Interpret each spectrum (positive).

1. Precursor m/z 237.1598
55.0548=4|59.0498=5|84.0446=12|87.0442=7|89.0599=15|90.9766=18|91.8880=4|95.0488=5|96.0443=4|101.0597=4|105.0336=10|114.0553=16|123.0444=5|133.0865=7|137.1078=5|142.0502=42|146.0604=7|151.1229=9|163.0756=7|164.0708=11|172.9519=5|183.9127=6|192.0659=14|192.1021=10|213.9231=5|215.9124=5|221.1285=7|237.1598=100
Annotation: Tentative composition C13H21N2O2+. A better scan would help confirm this. tR 1.2 min.
Fragment ions: 237.1598: precursor; 221.1285: C12H17N2O2+; 192.1021: C11H14NO2+; 164.0708: C9H10NO2+; 163.0756: C10H11O2+; 151.1229: C9H15N2+; 137.1078: C8H13N2+; 123.0444: C7H7O2+; 114.0553: C5H8NO2+; 105.0336: C7H5O+; 101.0597: C5H9O2+; 96.0443: C5H6NO+; 95.0488: C6H7O+; 87.0442: C4H7O2+; 84.0446: C4H6NO+; 59.0498: C3H7O+; 55.0548: C4H7+

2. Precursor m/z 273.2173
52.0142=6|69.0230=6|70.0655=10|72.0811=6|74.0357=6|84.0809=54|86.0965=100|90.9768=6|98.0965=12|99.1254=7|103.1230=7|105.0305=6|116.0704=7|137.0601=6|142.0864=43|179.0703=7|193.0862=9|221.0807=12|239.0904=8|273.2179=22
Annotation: Likely formula C14H28N2O3 ([M+H]+, ion C14H29N2O3+). tR 1.2 min.
Fragment ions: 273.2179: precursor; 142.0864: C7H12NO2+; 137.0601: C8H9O2+; 116.0704: C5H10NO2+; 105.0305: C2H5N2O3+; 103.1230: C5H15N2+; 98.0965: C6H12N+; 86.0965: C5H12N+; 84.0809: C5H10N+; 72.0811: C4H10N+; 70.0655: C4H8N+

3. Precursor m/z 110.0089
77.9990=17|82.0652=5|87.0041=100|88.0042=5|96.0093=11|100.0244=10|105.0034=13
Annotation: Reads as magnesium adduct ion (MgC3H4NO2+). tR 1.2 min.

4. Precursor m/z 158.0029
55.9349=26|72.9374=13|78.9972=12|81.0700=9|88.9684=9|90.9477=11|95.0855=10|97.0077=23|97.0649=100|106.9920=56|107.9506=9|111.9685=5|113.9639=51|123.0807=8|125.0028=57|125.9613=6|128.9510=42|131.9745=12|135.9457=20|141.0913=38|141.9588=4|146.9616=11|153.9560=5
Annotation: Reads as iron adduct ion (FeC5H10O2+). tR 1.2 min.

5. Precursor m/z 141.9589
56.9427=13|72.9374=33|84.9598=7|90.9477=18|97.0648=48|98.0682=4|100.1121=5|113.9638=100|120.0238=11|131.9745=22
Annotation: Reads as iron adduct ion (FeC3H4NO2+). tR 1.2 min.

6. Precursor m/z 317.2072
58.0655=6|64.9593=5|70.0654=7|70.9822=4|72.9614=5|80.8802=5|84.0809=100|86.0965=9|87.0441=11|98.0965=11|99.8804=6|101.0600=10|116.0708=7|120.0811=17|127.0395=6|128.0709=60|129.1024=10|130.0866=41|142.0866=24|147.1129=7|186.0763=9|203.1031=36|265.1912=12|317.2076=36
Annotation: Likely formula C15H28N2O5 ([M+H]+, ion C15H29N2O5+). Likely class: Carboxylic acids and derivatives. tR 1.2 min.
Fragment ions: 317.2076: precursor; 203.1031: C8H15N2O4+; 186.0763: C8H12NO4+; 147.1129: C6H15N2O2+; 142.0866: C7H12NO2+; 130.0866: C6H12NO2+; 129.1024: C6H13N2O+; 128.0709: C6H10NO2+; 127.0395: C6H7O3+; 120.0811: C8H10N+; 116.0708: C5H10NO2+; 101.0600: C5H9O2+; 98.0965: C6H12N+; 87.0441: C4H7O2+; 86.0965: C5H12N+; 84.0809: C5H10N+; 70.0654: C4H8N+; 58.0655: C3H8N+

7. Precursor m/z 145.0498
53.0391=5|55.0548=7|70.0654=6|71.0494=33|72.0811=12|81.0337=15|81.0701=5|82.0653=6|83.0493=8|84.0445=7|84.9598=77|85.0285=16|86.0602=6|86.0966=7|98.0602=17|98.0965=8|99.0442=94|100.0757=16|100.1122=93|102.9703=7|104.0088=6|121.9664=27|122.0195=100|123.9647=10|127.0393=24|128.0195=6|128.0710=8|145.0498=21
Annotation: Ion formula C6H9O4+; adduct and structure open. Much of the strong signal is not assigned to this ion. tR 1.2 min.

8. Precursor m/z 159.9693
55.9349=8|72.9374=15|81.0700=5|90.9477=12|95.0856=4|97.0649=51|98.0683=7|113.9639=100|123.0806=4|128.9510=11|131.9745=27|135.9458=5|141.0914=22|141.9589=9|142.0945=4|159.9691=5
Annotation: Reads as inorganic or metal-containing ion. tR 1.2 min.
